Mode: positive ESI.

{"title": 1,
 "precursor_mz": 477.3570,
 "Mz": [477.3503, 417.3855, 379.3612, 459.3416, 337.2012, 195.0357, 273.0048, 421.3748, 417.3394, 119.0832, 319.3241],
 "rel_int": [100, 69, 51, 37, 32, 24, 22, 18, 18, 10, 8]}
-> Ion formula probably C29H49O5+. A better scan would help confirm this. Retention 3.9 min.

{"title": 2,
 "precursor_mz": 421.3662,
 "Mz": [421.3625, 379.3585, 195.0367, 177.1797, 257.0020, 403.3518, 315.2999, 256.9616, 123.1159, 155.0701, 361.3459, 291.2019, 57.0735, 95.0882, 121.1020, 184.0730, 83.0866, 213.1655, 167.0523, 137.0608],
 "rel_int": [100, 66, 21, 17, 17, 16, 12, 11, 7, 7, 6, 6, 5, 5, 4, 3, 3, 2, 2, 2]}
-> Mass differences fit C2H2O to 379.3585. Low-mass fragments fit 121.1020 C9H13+. Formula: undetermined. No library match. Retention 3.9 min.

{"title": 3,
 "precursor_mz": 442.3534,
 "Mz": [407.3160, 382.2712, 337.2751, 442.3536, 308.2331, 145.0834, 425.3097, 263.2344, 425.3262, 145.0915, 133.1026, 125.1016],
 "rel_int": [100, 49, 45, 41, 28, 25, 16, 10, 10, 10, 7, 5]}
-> Ion formula probably C25H48NO5+. Retention 3.6 min.
Peaks: 133.1026: C10H13+; 337.2751: C21H37O3+ loss of C4H11NO2; 382.2712: C22H38O5+•; 407.3160: C25H43O4+ loss of H2O + NH3; 425.3262: C25H45O5+ loss of NH3; 442.3536: C25H48NO5+ precursor

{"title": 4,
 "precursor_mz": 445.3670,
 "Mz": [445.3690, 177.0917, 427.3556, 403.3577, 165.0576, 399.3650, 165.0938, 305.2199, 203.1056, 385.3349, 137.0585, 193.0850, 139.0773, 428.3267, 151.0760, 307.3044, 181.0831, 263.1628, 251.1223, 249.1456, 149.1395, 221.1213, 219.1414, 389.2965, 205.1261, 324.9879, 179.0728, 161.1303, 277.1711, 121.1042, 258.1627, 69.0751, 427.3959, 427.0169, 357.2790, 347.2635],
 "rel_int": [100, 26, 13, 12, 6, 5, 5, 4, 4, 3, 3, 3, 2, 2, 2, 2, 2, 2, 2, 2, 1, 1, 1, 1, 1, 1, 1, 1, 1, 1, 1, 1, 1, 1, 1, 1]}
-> Composition C29H49O3+; not identified further. Likely class: Prenol lipids. A better scan would help confirm this. Retention 3.6 min.
Peaks: 151.0760: C9H11O2+; 177.0917: C11H13O2+; 399.3650: C28H47O+ loss of CH2O2; 403.3577: C27H47O2+ loss of C2H2O; 427.3556: C29H47O2+ loss of H2O; 445.3690: C29H49O3+ precursor
Chance of each structure for C29H48O3 [M+H]+: Cc1c(C)c2c(c(C)c1O)CC(=O)C(C)(CCCC(C)CCCC(C)CCCC(C)C)O2: 0.08; Cc1c(C)c2c(c(C)c1O)CCC(C)(CCCC(C)CCCC(C)CCCC1(C)CO1)O2 (in silico): 0.06; Cc1c(C)c2c(c(C)c1O)CCC(C)(CCCC(C)CCCC(C)CCC1OC1(C)C)O2 (in silico): 0.03; something else: 0.83

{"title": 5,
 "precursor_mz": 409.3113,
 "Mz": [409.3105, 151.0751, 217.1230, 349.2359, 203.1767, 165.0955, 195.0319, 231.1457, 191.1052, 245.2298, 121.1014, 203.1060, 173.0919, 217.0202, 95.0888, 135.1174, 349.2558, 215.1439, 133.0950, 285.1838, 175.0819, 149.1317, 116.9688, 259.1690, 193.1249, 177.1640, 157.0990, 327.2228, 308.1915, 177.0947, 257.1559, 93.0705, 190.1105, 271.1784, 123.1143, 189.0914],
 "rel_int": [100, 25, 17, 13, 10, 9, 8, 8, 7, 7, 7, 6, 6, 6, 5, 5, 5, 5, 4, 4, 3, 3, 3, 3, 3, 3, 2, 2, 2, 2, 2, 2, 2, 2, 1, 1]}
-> Low-mass fragments fit 135.1174 C10H15+, 121.1014 C9H13+, 93.0705 C7H9+. Formula: undetermined. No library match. Retention 3.6 min.

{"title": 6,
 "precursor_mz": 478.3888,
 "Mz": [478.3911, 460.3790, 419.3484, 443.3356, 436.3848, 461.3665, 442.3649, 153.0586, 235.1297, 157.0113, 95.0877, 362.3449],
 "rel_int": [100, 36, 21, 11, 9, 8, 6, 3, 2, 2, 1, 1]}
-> Composition C29H52NO4+; not identified further. A better scan would help confirm this. Retention 3.9 min.

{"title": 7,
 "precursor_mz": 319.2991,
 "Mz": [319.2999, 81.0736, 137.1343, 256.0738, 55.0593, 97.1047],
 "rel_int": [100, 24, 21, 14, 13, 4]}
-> Ion formula probably C22H39O+. This ion alone may not settle the call. Retention 3.9 min.

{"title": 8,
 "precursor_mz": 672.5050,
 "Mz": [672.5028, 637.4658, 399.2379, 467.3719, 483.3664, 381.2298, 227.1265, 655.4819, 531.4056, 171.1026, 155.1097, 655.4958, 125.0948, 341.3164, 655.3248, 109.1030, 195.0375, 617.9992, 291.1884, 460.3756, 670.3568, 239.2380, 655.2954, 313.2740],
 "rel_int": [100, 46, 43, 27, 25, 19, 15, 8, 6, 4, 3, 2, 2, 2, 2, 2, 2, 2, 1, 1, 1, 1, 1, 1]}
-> Ion formula probably C37H70NO9+. Retention 3.7 min.
Peaks: 171.1026: C9H15O3+; 399.2379: C21H35O7+; 467.3719: C28H51O5+; 483.3664: C28H51O6+ loss of C9H19NO3; 637.4658: C37H65O8+ loss of H2O + NH3; 655.4819: C37H67O9+ loss of NH3; 672.5028: C37H70NO9+ precursor

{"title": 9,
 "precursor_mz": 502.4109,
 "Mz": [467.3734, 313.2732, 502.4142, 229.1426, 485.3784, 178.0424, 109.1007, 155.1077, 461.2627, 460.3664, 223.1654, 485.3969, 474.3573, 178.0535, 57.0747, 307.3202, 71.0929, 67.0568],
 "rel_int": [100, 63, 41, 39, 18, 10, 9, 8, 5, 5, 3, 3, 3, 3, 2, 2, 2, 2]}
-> Ion formula probably C28H56NO6+. Retention 3.9 min.
Peaks: 109.1007: C8H13+; 155.1077: C9H15O2+; 229.1426: C12H21O4+; 313.2732: C19H37O3+ loss of C9H19NO3; 460.3664: C25H50NO6+ loss of C3H6; 467.3734: C28H51O5+ loss of H2O + NH3; 502.4142: C28H56NO6+ precursor

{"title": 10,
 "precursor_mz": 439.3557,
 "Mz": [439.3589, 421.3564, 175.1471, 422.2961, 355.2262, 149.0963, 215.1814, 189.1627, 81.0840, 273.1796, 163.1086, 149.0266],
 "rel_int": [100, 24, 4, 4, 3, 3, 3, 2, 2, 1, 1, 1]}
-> Ion formula probably C30H47O2+. A better scan would help confirm this. Retention 3.9 min.

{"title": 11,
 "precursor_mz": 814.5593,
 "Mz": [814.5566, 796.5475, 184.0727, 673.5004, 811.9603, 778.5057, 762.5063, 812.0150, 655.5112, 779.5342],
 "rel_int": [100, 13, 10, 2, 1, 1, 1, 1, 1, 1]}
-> Ion formula probably C44H81NO10P+. Likely class: Glycerophospholipids. Retention 3.9 min.
Peaks: 184.0727: C5H15NO4P+; 762.5063: C43H73NO8P+ loss of CH8O2; 796.5475: C44H79NO9P+ loss of H2O; 814.5566: C44H81NO10P+ precursor

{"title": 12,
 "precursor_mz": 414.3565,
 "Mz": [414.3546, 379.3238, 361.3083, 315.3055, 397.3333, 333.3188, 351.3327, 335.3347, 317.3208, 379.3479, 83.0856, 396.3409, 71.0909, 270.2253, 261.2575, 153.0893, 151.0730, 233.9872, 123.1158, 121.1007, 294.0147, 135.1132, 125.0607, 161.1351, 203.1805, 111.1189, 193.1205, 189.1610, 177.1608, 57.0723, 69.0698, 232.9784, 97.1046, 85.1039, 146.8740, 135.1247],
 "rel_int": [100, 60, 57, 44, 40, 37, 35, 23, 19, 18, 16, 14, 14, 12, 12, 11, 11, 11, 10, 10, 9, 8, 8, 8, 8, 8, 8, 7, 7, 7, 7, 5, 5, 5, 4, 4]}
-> Low-mass fragments fit 125.0607 C7H9O2+, 83.0856 C6H11+, 69.0698 C5H9+. Formula: undetermined. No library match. Retention 3.7 min.

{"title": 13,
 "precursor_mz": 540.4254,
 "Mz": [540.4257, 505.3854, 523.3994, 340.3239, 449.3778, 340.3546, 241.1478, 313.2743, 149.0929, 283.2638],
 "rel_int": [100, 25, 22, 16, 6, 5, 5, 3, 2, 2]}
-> Ion formula probably C31H58NO6+. Retention 4.0 min.
Peaks: 241.1478: C16H19NO+•; 283.2638: C18H35O2+; 313.2743: C19H37O3+; 340.3239: C21H42NO2+; 523.3994: C31H55O6+ loss of NH3; 540.4257: C31H58NO6+ precursor
Chance of each structure for C31H54O6 [M+NH4]+: CCCCCCCCCCCCCCCC(=O)C1=C(O)C(CC(=O)OCCCCCCCCC)OC1=O: 0.14; something else: 0.86

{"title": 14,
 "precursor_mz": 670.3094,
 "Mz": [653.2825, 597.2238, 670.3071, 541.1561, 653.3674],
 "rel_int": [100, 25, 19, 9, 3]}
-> Mass differences fit NH3 to 653.2825. Tentative formulas, best first: C36H43F3N3O6+, score 0.11. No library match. Retention 3.8 min.

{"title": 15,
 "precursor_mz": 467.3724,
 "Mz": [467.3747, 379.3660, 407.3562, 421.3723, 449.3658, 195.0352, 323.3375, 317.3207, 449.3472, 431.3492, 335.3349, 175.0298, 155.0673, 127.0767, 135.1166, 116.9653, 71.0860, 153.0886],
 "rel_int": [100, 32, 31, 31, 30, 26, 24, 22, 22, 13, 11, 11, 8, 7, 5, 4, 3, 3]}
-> Ion formula probably C28H51O5+. A better scan would help confirm this. Retention 3.9 min.

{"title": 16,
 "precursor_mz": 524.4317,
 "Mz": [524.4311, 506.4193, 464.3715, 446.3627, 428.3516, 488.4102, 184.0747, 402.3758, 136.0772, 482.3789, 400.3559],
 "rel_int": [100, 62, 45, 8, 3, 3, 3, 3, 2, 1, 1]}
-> Ion formula probably C31H58NO5+. Retention 3.9 min.
Peaks: 402.3758: C27H48NO+ loss of C4H10O4; 428.3516: C28H46NO2+ loss of C3H12O3; 446.3627: C28H48NO3+ loss of C3H10O2; 488.4102: C31H54NO3+ loss of 2 H2O; 506.4193: C31H56NO4+ loss of H2O; 524.4311: C31H58NO5+ precursor

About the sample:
Organism listed for the study: Homo sapiens/Rattus norvegicus
Method: QTOF positive mode
Project: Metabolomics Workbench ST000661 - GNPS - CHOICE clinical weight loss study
